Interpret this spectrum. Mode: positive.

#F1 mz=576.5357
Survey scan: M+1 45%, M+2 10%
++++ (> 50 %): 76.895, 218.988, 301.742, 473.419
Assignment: Likely inorganic or metal-containing ion. Estimated probability 0.65. RT 6.7 min. CE 30.

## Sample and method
Sample origin: Homo sapiens
MS platform: Thermo Q Exactive HF hybrid Orbitrap
Genotype: HADHA mutant
Method: reversed phase C18, positive mode
Time: 6 days
Treatment: fatty acid supplementation
Material: iPSC-derived cardiomyocytes
Mass range: lowmz
Data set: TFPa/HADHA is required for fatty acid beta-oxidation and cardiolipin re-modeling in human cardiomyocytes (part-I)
